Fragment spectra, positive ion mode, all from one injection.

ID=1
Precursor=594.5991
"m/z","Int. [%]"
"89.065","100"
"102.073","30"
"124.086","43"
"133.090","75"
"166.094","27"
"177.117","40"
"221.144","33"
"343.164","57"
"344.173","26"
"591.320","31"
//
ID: No formula scored well. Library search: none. Retention time: 4.0 min.

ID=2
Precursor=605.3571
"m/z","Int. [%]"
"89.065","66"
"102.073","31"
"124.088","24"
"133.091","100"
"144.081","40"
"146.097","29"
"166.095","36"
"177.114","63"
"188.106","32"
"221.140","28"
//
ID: Small ions: 146.097 C10H12N+, 144.081 C10H10N+. No formula scored well. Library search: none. Retention time: 4.0 min.

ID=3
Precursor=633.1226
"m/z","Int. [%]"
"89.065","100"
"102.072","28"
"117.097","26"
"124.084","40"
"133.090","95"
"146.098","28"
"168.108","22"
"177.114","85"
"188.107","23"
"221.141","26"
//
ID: Small ions: 146.098 C10H12N+. No formula scored well. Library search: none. Retention time: 4.1 min.

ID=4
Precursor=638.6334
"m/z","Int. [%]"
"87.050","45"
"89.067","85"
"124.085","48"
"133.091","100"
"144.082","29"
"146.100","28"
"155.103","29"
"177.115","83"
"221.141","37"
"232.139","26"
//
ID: Small ions: 144.082 C10H10N+. No formula scored well. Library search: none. Retention time: 4.1 min.

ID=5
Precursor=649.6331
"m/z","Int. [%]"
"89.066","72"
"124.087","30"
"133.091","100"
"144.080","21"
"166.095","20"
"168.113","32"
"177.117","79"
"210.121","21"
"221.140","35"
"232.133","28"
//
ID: No formula scored well. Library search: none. Retention time: 4.1 min.

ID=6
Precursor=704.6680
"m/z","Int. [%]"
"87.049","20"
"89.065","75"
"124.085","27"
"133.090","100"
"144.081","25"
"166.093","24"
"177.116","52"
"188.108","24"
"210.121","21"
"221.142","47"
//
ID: Small ions: 144.081 C10H10N+. No formula scored well. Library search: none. Retention time: 4.2 min.

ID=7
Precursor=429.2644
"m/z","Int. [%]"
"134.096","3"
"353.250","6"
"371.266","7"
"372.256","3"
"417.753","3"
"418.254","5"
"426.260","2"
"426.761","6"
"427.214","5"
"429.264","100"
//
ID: Ion formula probably C24H38NaO5+. A better scan would help confirm this. Retention time: 4.2 min.

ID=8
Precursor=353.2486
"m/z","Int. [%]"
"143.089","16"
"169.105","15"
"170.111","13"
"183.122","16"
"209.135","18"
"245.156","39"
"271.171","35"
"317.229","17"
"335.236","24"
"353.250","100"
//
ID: Composition C24H33O2+; not identified further. A better scan would help confirm this. Retention time: 4.2 min.

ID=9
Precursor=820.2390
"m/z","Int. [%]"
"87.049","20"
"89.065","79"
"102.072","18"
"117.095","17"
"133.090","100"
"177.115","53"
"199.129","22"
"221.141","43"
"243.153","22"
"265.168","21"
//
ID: No formula scored well. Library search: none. Retention time: 4.3 min.

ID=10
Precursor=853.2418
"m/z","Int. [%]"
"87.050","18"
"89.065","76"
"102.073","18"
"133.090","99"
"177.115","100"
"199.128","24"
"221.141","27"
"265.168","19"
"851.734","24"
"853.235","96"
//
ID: No formula scored well. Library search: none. Retention time: 4.3 min.

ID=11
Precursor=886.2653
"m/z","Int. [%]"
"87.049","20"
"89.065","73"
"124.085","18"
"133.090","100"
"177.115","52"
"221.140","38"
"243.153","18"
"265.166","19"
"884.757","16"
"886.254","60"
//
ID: No formula scored well. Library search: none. Retention time: 4.3 min.

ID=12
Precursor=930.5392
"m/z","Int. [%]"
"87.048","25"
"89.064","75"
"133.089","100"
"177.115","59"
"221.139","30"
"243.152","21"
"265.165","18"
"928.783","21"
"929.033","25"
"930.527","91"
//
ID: Ion formula probably C47H80NO17+. Another ion of the same compound would help confirm this. Retention time: 4.3 min.

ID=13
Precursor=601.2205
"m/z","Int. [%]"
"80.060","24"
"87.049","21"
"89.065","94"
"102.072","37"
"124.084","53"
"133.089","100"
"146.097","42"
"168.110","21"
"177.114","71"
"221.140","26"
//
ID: Small ions: 146.097 C10H12N+. No formula scored well. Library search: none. Retention time: 4.4 min.

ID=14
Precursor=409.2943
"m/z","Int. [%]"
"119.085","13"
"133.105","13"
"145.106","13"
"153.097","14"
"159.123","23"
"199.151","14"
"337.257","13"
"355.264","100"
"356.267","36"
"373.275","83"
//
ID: Tentatively Muricholic acid, CC(CCC(=O)O)C1CCC2C3C(O)C(O)C4CC(O)CCC4(C)C3CCC12C or a related isomer (C24H40O5, [M+H]+). Likely class: Steroids and steroid derivatives. Estimated probability 0.56. Retention time: 4.4 min.
Peaks: 373.275: C24H37O3+ (loss of 2 H2O) | 355.264: C24H35O2+ (loss of 3 H2O) | 119.085: C9H11+
Candidates for C24H40O5 [M+H]+, with the chance of each: Muricholic acid, CC(CCC(=O)O)C1CCC2C3C(O)C(O)C4CC(O)CCC4(C)C3CCC12C, p=36% | something else, p=64%

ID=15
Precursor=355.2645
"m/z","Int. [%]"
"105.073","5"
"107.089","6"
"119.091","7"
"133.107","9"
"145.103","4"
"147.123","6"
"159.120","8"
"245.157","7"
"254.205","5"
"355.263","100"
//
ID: Ion formula probably C24H35O2+. Retention time: 4.5 min.

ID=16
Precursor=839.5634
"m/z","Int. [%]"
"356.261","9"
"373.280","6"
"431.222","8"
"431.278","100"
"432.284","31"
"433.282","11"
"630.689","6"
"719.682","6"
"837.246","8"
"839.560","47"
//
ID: Composition C48H80NaO10+; not identified further. A better scan would help confirm this. Estimated probability 0.98. Retention time: 4.6 min.

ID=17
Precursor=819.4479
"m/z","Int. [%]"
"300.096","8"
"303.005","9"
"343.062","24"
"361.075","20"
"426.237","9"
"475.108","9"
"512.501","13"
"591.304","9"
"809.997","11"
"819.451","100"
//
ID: Ion formula probably C42H68NaO14+. Retention time: 4.7 min.

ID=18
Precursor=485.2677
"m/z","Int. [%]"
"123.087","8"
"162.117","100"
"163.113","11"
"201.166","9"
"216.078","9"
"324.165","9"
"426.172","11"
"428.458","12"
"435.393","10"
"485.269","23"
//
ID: Small ions: 163.113 C11H15O+. No formula scored well. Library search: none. Retention time: 4.9 min.

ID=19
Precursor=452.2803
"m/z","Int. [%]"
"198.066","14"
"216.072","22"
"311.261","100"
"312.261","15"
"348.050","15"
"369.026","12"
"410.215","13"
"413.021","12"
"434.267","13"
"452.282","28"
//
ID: Composition C21H43NO7P+; not identified further. A better scan would help confirm this. Retention time: 5.5 min.

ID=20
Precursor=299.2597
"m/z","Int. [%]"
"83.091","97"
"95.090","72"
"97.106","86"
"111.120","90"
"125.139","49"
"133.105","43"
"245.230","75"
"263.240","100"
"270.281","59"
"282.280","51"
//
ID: Ion formula probably C18H35O3+. Some main peaks are unassigned, so the spectrum may be mixed. Retention time: 5.9 min.

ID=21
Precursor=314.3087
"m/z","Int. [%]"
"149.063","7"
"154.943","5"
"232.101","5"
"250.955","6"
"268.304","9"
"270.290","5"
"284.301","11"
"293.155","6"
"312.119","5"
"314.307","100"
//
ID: Mass differences fit CH2O2 to 268.304. No formula scored well. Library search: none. Retention time: 6.0 min.

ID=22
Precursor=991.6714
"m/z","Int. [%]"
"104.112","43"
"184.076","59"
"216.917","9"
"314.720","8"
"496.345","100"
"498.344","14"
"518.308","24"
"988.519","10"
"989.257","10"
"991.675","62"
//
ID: Composition C48H101N2O14P2+; not identified further. A better scan would help confirm this. Estimated probability 0.95. Retention time: 6.2 min.
Peaks: 991.675: C48H101N2O14P2+ precursor | 184.076: C12H10NO+

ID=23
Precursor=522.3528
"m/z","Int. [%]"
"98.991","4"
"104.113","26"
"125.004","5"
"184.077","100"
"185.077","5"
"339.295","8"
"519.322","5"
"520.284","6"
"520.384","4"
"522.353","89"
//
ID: Ion formula probably C26H53NO7P+. Likely class: Glycerophospholipids. Estimated probability 0.58. Retention time: 6.4 min.
Peaks: 522.353: C26H53NO7P+ precursor | 184.077: C12H10NO+

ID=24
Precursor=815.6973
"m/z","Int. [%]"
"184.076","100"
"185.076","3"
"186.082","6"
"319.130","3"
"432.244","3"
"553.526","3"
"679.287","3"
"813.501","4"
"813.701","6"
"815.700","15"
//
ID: Likely formula C47H95N2O6P ([M+H]+, ion C47H96N2O6P+). Likely class: Sphingolipids. Estimated probability 0.98. Retention time: 6.9 min.
Peaks: 815.700: C47H96N2O6P+ precursor | 184.076: C12H10NO+

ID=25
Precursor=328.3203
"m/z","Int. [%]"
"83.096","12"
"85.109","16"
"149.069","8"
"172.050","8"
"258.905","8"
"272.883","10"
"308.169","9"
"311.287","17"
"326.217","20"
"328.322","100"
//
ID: Composition C20H42NO2+; not identified further. A better scan would help confirm this. Retention time: 7.3 min.

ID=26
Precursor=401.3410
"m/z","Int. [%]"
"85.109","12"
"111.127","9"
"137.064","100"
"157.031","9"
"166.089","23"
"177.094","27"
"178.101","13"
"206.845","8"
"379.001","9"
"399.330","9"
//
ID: Ion formula probably C27H45O2+. Some main peaks are unassigned, so the spectrum may be mixed. Retention time: 7.5 min.

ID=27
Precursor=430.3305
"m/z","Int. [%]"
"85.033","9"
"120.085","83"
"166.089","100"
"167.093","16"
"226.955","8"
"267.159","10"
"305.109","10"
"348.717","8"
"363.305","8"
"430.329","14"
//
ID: Composition C27H44NO3+; not identified further. A better scan would help confirm this. Some main peaks are unassigned, so the spectrum may be mixed. Retention time: 7.6 min.

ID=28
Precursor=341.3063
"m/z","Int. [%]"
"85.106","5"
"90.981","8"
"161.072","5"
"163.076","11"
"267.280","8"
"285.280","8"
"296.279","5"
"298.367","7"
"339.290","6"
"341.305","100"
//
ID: Ion formula probably C21H41O3+. Retention time: 7.7 min.

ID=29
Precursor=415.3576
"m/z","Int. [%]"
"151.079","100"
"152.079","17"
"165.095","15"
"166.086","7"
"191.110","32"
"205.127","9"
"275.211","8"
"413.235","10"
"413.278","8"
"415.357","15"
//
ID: Ion formula probably C28H47O2+. A better scan would help confirm this. Some main peaks are unassigned, so the spectrum may be mixed. Retention time: 7.7 min.

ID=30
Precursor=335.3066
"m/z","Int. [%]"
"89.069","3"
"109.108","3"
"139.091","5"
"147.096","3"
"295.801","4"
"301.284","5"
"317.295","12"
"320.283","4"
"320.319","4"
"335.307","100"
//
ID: Ion formula probably C21H39N2O+. A better scan would help confirm this. Retention time: 7.8 min.

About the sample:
Organism: Homo sapiens
MS platform: impact
Study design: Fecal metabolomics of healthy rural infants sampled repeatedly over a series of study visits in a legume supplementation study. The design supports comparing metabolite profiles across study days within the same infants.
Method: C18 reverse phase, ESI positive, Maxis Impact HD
Material: feces
Extract: ethanol-water (9:1)
Time: day 18
Clinical group: healthy
Title: Malawi Legume Study
Tags: Stool, metabolomics
Repository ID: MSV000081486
